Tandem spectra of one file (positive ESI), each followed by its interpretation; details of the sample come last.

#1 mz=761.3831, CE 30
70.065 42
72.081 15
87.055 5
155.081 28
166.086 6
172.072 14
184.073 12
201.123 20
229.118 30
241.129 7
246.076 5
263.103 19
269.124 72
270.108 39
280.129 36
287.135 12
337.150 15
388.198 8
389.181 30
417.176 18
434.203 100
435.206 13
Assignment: Ion C35H53N8O11+, likely [M+H]+ of C35H52N8O11; structure open. Class: Carboxylic acids and derivatives. (p = 0.74).
Fragment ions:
70.065 C4H8N+
72.081 C4H10N+
87.055 C3H7N2O+
155.081 C7H11N2O2+
166.086 C9H12NO2+
172.072 C6H10N3O3+
184.073 C9H12O4+•
201.123 C9H17N2O3+
229.118 C10H17N2O4+
241.129 C10H17N4O3+
246.076 C13H12NO4+
263.103 C13H15N2O4+
269.124 C11H17N4O4+
270.108 C11H16N3O5+
280.129 C13H18N3O4+
287.135 C11H19N4O5+
388.198 C19H26N5O4+

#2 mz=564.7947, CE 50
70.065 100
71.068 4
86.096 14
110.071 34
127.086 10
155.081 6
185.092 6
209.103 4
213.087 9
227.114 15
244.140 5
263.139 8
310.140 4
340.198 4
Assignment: Likely inorganic or metal-containing ion. A better scan would help confirm this. (p = 0.78).

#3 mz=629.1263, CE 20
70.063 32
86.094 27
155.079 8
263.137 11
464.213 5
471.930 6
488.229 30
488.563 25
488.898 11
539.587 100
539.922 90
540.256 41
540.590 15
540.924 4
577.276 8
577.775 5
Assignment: Likely inorganic or metal-containing ion. (p = 0.80).

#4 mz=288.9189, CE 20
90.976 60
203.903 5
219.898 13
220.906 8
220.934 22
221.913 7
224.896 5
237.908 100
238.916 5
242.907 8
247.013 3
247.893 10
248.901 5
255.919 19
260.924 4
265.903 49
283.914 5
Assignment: Likely inorganic or metal-containing ion. (p = 0.80).

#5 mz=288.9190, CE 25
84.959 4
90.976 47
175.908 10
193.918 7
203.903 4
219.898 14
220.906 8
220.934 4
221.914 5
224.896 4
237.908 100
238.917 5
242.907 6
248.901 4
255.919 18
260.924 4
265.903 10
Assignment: Likely inorganic or metal-containing ion. (p = 0.80).

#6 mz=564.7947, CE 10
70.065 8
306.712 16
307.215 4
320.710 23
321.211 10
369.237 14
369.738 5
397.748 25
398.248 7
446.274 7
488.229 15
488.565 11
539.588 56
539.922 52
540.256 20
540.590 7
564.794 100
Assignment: Likely inorganic or metal-containing ion. (p = 0.80).

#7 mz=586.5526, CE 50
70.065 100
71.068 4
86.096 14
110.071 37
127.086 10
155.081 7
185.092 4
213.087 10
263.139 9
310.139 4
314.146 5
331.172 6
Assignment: Likely inorganic or metal-containing ion. A better scan would help confirm this. (p = 0.78).

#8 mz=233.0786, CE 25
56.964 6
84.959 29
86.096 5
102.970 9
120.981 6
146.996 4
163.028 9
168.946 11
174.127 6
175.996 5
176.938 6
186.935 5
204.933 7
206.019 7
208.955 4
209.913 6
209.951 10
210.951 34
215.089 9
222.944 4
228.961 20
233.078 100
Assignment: Likely calcium adduct ion: CaC5H18N2O4Na+. (p = 0.54).

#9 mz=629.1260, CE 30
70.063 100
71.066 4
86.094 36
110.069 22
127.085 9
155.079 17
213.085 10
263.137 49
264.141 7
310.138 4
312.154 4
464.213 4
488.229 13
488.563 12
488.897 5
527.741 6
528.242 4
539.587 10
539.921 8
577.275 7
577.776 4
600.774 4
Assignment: Likely inorganic or metal-containing ion. A better scan would help confirm this. (p = 0.78).

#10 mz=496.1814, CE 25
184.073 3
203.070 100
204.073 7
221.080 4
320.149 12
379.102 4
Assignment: Tentative composition C23H30NO11+. A better scan would help confirm this. (p = 0.74).
Fragment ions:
203.070 C12H11O3+
221.080 C12H13O4+
320.149 C17H22NO5+

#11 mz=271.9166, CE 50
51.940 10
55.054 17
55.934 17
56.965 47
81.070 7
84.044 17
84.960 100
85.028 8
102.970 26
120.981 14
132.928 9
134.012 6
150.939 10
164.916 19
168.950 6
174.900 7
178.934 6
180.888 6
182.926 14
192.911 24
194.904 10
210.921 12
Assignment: Likely inorganic or metal-containing ion. (p = 0.80).

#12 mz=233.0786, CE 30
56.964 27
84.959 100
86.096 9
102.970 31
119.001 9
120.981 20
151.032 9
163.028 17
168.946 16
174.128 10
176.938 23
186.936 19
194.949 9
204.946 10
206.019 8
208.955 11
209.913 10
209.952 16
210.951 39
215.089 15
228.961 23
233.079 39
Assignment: Likely calcium adduct ion: CaC8H19NO2S+. (p = 0.57).

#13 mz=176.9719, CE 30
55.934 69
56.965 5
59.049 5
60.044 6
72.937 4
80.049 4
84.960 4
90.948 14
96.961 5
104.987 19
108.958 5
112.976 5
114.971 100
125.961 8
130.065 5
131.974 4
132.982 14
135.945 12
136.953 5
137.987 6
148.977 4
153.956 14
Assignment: Likely inorganic or metal-containing ion. (p = 0.80).

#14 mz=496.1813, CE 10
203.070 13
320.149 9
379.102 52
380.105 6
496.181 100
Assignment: Tentative composition C23H30NO11+. (p = 0.76).
Fragment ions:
203.070 C12H11O3+
320.149 C17H22NO5+
379.102 C18H19O9+
496.181 precursor

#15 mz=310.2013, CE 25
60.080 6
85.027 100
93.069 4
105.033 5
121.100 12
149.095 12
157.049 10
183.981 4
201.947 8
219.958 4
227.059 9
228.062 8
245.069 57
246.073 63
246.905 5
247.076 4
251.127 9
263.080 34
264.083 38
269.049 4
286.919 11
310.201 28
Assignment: Composition C17H28NO4+; not identified further. Much of the strong signal is not assigned to this ion.

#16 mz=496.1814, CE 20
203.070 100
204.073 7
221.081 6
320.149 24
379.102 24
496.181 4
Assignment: Tentative composition C23H30NO11+. (p = 0.76).
Fragment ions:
203.070 C12H11O3+
221.081 C12H13O4+
320.149 C17H22NO5+
379.102 C18H19O9+
496.181 precursor

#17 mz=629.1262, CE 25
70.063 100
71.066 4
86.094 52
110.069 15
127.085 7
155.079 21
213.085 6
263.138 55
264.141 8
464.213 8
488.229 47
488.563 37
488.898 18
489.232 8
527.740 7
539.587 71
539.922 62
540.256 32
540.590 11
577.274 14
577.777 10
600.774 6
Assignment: Likely inorganic or metal-containing ion. A better scan would help confirm this. (p = 0.78).

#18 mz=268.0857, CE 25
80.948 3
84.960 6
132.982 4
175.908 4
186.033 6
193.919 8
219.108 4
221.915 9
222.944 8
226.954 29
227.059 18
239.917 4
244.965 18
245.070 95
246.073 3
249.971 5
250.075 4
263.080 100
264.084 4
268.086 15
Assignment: Likely calcium adduct ion: CaC11H18NO4+. A better scan would help confirm this. (p = 0.81).

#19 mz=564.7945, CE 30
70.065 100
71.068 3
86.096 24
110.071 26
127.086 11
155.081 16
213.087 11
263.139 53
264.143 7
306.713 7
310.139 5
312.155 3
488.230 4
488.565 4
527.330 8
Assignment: Likely inorganic or metal-containing ion. A better scan would help confirm this. (p = 0.78).

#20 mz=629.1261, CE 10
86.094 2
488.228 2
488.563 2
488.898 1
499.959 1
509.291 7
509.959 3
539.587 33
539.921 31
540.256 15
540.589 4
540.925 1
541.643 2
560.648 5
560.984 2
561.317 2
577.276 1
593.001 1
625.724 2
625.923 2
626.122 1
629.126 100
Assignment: Likely inorganic or metal-containing ion. (p = 0.80).

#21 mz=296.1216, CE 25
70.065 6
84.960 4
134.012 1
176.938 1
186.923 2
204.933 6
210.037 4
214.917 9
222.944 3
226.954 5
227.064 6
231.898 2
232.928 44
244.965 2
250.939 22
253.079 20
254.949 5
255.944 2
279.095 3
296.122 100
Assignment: Composition C17H18N3S+; not identified further.

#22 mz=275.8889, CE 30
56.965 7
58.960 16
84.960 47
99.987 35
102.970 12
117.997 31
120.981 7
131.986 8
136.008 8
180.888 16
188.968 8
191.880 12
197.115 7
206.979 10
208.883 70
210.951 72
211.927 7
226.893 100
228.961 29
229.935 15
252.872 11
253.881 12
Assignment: Likely inorganic or metal-containing ion. (p = 0.80).

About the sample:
Source given for the study: Homo sapiens
Study: Recurrent unidentified spectra of human plasma (consensus spectra)
